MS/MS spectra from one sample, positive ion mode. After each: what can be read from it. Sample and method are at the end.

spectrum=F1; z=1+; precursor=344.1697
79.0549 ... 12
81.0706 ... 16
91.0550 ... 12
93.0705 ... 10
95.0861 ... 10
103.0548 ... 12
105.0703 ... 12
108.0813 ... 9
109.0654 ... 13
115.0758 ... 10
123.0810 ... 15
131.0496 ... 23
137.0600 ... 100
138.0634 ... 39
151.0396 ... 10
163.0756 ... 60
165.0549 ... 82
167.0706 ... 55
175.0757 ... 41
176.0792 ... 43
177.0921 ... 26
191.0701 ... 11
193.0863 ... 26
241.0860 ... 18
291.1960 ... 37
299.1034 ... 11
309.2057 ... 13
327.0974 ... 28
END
By mass alone: 123.0810 C8H11O+, 115.0758 C6H11O2+, 109.0654 C7H9O+, 108.0813 C7H10N+, 105.0703 C8H9+, 103.0548 C8H7+, 95.0861 C7H11+, 93.0705 C7H9+, 91.0550 C7H7+, 81.0706 C6H9+, 79.0549 C6H7+. Ranked ion formulas (unconfirmed): C16H26NO7+ (score 0.28, explains 71%). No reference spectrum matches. It comes off at 11.4 min.

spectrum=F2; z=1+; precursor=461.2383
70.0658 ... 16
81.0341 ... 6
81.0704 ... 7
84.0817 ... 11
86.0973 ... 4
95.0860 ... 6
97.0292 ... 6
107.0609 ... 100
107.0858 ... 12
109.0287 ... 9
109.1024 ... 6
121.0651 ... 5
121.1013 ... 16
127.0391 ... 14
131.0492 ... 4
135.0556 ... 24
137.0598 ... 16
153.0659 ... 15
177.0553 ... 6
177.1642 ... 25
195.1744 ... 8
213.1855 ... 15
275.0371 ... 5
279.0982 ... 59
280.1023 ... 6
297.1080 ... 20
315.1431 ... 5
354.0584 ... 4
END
By mass alone: 135.0556 C7H7N2O+, 127.0391 C6H7O3+, 121.1013 C9H13+, 109.0287 C6H5O2+, 107.0858 C8H11+, 107.0609 C6H7N2+, 97.0292 C5H5O2+, 95.0860 C7H11+, 81.0704 C6H9+, 81.0341 C5H5O+, 70.0658 C4H8N+. No formula scored well. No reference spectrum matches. It comes off at 11.3 min.

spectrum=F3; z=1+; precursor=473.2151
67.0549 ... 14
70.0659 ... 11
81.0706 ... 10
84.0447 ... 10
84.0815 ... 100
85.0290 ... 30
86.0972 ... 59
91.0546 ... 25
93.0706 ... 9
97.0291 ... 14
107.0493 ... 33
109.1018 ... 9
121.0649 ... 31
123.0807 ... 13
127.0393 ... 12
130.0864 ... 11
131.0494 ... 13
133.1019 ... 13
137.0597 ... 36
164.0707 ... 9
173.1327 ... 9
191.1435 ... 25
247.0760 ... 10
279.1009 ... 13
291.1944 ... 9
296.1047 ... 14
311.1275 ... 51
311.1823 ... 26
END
By mass alone: 173.1327 C13H17+, 133.1019 C10H13+, 131.0494 C9H7O+, 130.0864 C6H12NO2+, 127.0393 C6H7O3+, 123.0807 C8H11O+, 121.0649 C8H9O+, 109.1018 C8H13+, 107.0493 C7H7O+, 97.0291 C5H5O2+, 93.0706 C7H9+, 91.0546 C7H7+, 86.0972 C5H12N+, 85.0290 C4H5O2+, 84.0815 C5H10N+, 84.0447 C4H6NO+, 81.0706 C6H9+, 70.0659 C4H8N+, 67.0549 C5H7+. No formula scored well. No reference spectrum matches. It comes off at 11.3 min.

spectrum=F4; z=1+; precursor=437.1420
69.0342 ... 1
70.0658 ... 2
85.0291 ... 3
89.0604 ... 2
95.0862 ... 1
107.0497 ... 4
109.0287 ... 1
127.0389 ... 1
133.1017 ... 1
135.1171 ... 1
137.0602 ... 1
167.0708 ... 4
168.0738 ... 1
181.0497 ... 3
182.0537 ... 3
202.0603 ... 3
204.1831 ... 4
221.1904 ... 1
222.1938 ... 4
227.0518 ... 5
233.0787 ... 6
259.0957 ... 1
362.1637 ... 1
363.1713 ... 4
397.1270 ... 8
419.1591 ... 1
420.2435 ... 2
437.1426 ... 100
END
By mass alone: 137.0602 C8H9O2+, 135.1171 C10H15+, 133.1017 C10H13+, 109.0287 C6H5O2+, 107.0497 C7H7O+, 95.0862 C7H11+, 89.0604 C4H9O2+, 85.0291 C4H5O2+, 70.0658 C4H8N+, 69.0342 C4H5O+. No formula scored well. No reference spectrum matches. It comes off at 11.4 min.

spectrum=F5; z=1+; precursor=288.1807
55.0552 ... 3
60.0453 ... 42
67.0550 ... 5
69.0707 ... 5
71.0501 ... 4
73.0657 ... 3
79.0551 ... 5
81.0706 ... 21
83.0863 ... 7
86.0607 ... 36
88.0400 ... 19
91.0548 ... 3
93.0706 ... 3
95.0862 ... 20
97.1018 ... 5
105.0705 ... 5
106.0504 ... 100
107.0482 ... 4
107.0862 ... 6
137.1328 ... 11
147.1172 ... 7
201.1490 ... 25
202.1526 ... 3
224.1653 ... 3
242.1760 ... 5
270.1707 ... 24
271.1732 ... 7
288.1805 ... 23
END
Ion C14H26NO5+, likely [M+H]+ of C14H25NO5; structure open. Confidence 0.82. It comes off at 11.3 min.
Peak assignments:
m/z 288.1805 C14H26NO5+ (precursor)
m/z 270.1707 C14H24NO4+ (loss of H2O)
m/z 242.1760 C13H24NO3+ (loss of CH2O2)
m/z 201.1490 C11H21O3+ (loss of C3H5NO2)
m/z 147.1172 C11H15+
m/z 137.1328 C10H17+
m/z 107.0862 C8H11+
m/z 106.0504 C3H8NO3+
m/z 105.0705 C8H9+
m/z 97.1018 C7H13+
m/z 95.0862 C7H11+
m/z 88.0400 C3H6NO2+
m/z 86.0607 C4H8NO+
m/z 83.0863 C6H11+
m/z 81.0706 C6H9+
m/z 79.0551 C6H7+
m/z 69.0707 C5H9+
m/z 67.0550 C5H7+
m/z 60.0453 C2H6NO+

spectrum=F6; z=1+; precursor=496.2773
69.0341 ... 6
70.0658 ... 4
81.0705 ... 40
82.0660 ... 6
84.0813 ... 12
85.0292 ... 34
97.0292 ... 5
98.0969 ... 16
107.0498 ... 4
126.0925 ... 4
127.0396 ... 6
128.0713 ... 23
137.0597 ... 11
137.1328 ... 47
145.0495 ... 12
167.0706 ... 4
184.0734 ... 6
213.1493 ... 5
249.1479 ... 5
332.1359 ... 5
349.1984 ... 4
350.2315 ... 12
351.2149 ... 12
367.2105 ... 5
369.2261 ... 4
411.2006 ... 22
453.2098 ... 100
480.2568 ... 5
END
Ion formula probably C22H42NO11+. This scan alone may not settle the call. Confidence 0.73. It comes off at 11.4 min.
Peak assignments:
m/z 213.1493 C12H21O3+
m/z 167.0706 C9H11O3+
m/z 145.0495 C6H9O4+
m/z 137.1328 C10H17+
m/z 137.0597 C8H9O2+
m/z 127.0396 C6H7O3+
m/z 107.0498 C7H7O+
m/z 97.0292 C5H5O2+
m/z 85.0292 C4H5O2+
m/z 81.0705 C6H9+
m/z 69.0341 C4H5O+

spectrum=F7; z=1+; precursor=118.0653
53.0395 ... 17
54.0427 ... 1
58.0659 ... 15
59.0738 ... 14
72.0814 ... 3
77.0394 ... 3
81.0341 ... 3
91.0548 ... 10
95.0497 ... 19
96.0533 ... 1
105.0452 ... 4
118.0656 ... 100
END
Ion formula C8H8N+; adduct and structure open. It comes off at 11.3 min.

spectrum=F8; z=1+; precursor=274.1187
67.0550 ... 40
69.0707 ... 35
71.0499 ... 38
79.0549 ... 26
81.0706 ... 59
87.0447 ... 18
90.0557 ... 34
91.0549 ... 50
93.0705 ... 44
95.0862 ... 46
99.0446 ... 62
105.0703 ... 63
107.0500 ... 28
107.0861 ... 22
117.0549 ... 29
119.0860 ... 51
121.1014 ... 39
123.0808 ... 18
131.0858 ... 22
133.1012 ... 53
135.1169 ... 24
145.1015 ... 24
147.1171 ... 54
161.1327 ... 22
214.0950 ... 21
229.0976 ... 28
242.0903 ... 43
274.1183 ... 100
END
Precursor loses CH3NO to 229.0976. Ranked ion formulas (unconfirmed): C14H16N3O3+ (score 0.85, explains 76%). The first would be C14H15N3O3 as [M+H]+. If C14H16N3O3+: assigned ions: 229.0976 C13H13N2O2+, 147.1171 C11H15+, 145.1015 C11H13+, 133.1012 C10H13+, 131.0858 C10H11+, 123.0808 C8H11O+, 121.1014 C9H13+, 119.0860 C9H11+, 117.0549 C5H9O3+, 107.0861 C8H11+, 107.0500 C7H7O+, 105.0703 C8H9+, 99.0446 C5H7O2+, 95.0862 C7H11+, 93.0705 C7H9+, 91.0549 C7H7+, 90.0557 C3H8NO2+, 87.0447 C4H7O2+, 81.0706 C6H9+, 79.0549 C6H7+, 71.0499 C4H7O+, 69.0707 C5H9+, 67.0550 C5H7+. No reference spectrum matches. It comes off at 11.3 min.

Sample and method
Sample origin: Cyrtopodium glutiniferum
MS platform: Q Exactive Plus
Preparation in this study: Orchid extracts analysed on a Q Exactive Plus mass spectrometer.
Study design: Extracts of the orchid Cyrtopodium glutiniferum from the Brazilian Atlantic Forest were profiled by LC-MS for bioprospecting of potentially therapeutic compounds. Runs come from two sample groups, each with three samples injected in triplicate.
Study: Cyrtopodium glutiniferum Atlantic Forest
